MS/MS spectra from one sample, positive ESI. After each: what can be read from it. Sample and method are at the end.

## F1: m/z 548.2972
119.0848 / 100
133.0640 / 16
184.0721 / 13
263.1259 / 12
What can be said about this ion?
Best ion formula, uncertain: C24H48NNaO9P+. Another ion of the same compound would help confirm this. Elutes at 251 s. Collision energy 27.
Peaks: 119.0848: C9H11+; 133.0640: C9H9O+

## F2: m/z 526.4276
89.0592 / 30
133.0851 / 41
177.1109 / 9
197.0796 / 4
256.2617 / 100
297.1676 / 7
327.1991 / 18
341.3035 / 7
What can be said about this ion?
Best ion formula, uncertain: C27H60NO8+. Likely class: Organooxygen compounds. The spectrum may be mixed. Elutes at 252 s. Collision energy 27.
Peaks: 197.0796: C10H13O4+; 256.2617: C16H34NO+; 327.1991: C14H31O8+ loss of C13H29N

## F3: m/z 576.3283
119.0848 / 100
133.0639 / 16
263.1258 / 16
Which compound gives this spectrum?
Formula candidates: C28H51NO9P+ (score 0.24, explains 100%). Elutes at 253 s. Collision energy 27.

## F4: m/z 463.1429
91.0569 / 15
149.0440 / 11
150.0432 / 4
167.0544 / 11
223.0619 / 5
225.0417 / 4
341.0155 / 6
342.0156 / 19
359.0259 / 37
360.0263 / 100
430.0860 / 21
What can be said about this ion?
Reads as siloxane background ion. This scan alone may not settle the call. Elutes at 253 s. Collision energy 27.

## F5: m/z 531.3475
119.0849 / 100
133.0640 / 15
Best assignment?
Unknown. The spectrum may be mixed. Elutes at 253 s. Collision energy 27.

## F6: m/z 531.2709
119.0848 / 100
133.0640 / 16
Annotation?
Formula candidates: C33H39O6+ (score 0.17, explains 95%). Elutes at 254 s. Collision energy 27.

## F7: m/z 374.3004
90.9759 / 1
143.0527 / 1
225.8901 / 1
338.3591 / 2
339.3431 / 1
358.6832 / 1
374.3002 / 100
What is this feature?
The ion is C22H41NNaO2+. Another ion of the same compound would help confirm this. Elutes at 255 s. Collision energy 27.

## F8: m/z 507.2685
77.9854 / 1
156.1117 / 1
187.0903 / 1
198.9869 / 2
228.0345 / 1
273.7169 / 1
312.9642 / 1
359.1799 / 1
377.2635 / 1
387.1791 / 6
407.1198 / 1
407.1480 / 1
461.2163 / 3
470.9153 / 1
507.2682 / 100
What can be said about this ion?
Best ion formula, uncertain: C29H40NaO6+. This scan alone may not settle the call. Elutes at 256 s. Collision energy 27.

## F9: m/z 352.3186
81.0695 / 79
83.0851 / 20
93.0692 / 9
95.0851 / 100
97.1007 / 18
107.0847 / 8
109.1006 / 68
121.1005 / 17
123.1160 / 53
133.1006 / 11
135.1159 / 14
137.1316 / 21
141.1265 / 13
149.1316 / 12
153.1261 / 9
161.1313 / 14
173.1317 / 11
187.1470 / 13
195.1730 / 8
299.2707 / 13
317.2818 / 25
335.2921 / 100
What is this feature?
A weak lead: FA 22:3, C22H38O2, [M+NH4]+. Elutes at 260 s. Collision energy 27.
Peaks: 81.0695: C6H9+; 83.0851: C6H11+; 93.0692: C7H9+; 95.0851: C7H11+; 97.1007: C7H13+; 107.0847: C8H11+; 109.1006: C8H13+; 121.1005: C9H13+; 123.1160: C9H15+; 133.1006: C10H13+; 135.1159: C10H15+; 137.1316: C10H17+; 141.1265: C9H17O+; 149.1316: C11H17+; 153.1261: C10H17O+ loss of C12H25NO; 161.1313: C12H17+ loss of C10H25NO2; 173.1317: C13H17+ loss of C9H25NO2; 187.1470: C14H19+ loss of C8H23NO2; 195.1730: C13H23O+ loss of C9H19NO; 299.2707: C22H35+ loss of 2 H2O + NH3; 317.2818: C22H37O+ loss of H2O + NH3; 335.2921: C22H39O2+ loss of NH3

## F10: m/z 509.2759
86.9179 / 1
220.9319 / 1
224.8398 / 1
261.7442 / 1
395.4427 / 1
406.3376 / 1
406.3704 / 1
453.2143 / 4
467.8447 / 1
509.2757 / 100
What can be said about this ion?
Best ion formula, uncertain: C29H40NaO6+. The selected precursor is its M+2 isotope peak. Elutes at 260 s. Collision energy 27.

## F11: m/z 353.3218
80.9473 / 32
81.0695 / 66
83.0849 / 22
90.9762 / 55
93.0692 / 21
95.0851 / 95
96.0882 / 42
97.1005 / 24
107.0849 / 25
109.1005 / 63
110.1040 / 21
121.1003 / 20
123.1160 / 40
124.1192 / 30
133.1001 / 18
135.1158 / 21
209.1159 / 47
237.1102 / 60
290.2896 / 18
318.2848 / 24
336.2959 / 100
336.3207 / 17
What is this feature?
The ion is C22H42NO2+. The selected precursor is its M+1 isotope peak. Elutes at 260 s. Collision energy 27.

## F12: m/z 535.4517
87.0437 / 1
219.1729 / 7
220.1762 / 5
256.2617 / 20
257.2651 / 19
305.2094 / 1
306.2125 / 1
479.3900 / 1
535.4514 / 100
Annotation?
Best ion formula, uncertain: C33H60NO4+. Likely class: Fatty Acyls. The selected precursor is its M+1 isotope peak. Elutes at 262 s. Collision energy 27.

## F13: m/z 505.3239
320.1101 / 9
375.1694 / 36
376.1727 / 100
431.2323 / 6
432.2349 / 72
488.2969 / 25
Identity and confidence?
Formula candidates: C28H45N2O6+ (score 0.45, explains 84%). Neutral losses: NH3 to 488.2969. Elutes at 262 s. Collision energy 27.

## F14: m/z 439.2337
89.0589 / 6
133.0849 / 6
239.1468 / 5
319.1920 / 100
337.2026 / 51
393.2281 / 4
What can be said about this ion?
Formula candidates: C23H35O8+ (score 0.55, explains 83%); C24H31N4O4+ (score 0.32, explains 83%). The first would be C23H34O8 as [M+H]+. Under C23H35O8+: fragments: 393.2281 C22H33O6+, 337.2026 C19H29O5+, 319.1920 C19H27O4+, 239.1468 C10H23O6+, 133.0849 C6H13O3+, 89.0589 C4H9O2+. Elutes at 263 s. Collision energy 27.

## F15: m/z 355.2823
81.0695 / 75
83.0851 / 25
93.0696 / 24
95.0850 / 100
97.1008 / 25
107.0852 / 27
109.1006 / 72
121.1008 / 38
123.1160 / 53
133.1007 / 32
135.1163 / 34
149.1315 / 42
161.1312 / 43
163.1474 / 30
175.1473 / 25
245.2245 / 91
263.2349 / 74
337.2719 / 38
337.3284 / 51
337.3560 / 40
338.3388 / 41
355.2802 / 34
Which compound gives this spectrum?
C21H39O4+; most likely C21H38O4 as [M+H]+. No structure assigned. This scan alone may not settle the call. Elutes at 263 s. Collision energy 27.
Peaks: 81.0695: C6H9+; 83.0851: C6H11+; 93.0696: C7H9+; 95.0850: C7H11+; 97.1008: C7H13+; 107.0852: C8H11+; 109.1006: C8H13+; 121.1008: C9H13+; 123.1160: C9H15+; 133.1007: C10H13+; 135.1163: C10H15+; 149.1315: C11H17+; 161.1312: C12H17+ loss of C9H22O4; 163.1474: C12H19+ loss of C9H20O4; 175.1473: C13H19+ loss of C8H20O4; 245.2245: C18H29+ loss of C3H10O4; 263.2349: C18H31O+ loss of C3H8O3; 337.2719: C21H37O3+ loss of H2O; 355.2802: C21H39O4+ (precursor)

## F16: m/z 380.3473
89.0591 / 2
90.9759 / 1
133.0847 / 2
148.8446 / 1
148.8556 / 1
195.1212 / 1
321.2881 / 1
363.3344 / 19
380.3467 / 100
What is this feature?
The ion is C22H47NNaO2+. Another ion of the same compound would help confirm this. Elutes at 263 s. Collision energy 27.

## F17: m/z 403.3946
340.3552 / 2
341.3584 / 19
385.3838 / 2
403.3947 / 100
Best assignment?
The ion is C24H52NO3+. The selected precursor is its M+1 isotope peak. Elutes at 263 s. Collision energy 27.

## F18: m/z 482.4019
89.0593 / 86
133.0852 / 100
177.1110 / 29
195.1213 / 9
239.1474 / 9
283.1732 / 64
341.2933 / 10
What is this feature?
C25H56NO7+; most likely C25H52O7 as [M+NH4]+. No structure assigned. Elutes at 264 s. Collision energy 27.
Peaks: 195.1213: C8H19O5+; 239.1474: C10H23O6+; 283.1732: C12H27O7+ loss of C13H29N
Ranked candidates for C25H52O7 [M+NH4]+: CCCCCCCCCCCCCOCCOCCOCCOCCOCCOCCO: 13%; CCCCCCCCCCCC(C)OCCOCCOCCOCCOCCOCCO (in silico): 7%; none of these: 80%

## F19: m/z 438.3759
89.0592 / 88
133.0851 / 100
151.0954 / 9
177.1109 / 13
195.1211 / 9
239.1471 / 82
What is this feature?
C23H52NO6+; most likely C23H48O6 as [M+NH4]+. No structure assigned. Elutes at 264 s. Collision energy 27.
Peaks: 151.0954: C6H15O4+; 195.1211: C8H19O5+; 239.1471: C10H23O6+ loss of C13H29N
Ranked candidates for C23H48O6 [M+NH4]+: 2-[2-[2-[2-(2-tridecoxyethoxy)ethoxy]ethoxy]ethoxy]ethanol, CCCCCCCCCCCCCOCCOCCOCCOCCOCCO: 20%; CCCCCCCCCCCC(C)OCCOCCOCCOCCOCCO (in silico): 11%; none of these: 69%

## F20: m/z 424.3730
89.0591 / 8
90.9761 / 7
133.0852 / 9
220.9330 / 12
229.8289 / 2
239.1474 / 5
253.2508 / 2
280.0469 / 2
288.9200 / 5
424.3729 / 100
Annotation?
The ion is C24H51NNaO3+. Another ion of the same compound would help confirm this. The spectrum may be mixed. Elutes at 264 s. Collision energy 27.

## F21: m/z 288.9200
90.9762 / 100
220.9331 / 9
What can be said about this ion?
Reads as inorganic or metal-containing ion. Elutes at 266 s. Collision energy 27.

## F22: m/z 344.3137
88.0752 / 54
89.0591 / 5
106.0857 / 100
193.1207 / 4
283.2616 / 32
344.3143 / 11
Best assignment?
C20H42NO3+; most likely C20H41NO3 as [M+H]+. No structure assigned. Elutes at 268 s. Collision energy 27.
Peaks: 88.0752: C4H10NO+; 106.0857: C4H12NO2+; 283.2616: C18H35O2+ loss of C2H7NO; 344.3143: C20H42NO3+ (precursor)
Ranked candidates for C20H41NO3 [M+H]+: N,N-bis(2-hydroxyethyl)hexadecanamide, CCCCCCCCCCCCCCCC(=O)N(CCO)CCO: 47%; none of these: 53%

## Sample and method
Source: Helicoverpa armigera
MS platform: Thermo Fusion Tribrid Orbitrap
Study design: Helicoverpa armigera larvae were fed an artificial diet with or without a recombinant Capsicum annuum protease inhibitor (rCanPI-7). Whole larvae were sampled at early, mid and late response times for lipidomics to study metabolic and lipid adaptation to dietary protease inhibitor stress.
Material: whole larvae
Time: mid response (12-24 h)
Medium: artificial diet
Method: positive mode
Treatment: artificial diet (control)
Title: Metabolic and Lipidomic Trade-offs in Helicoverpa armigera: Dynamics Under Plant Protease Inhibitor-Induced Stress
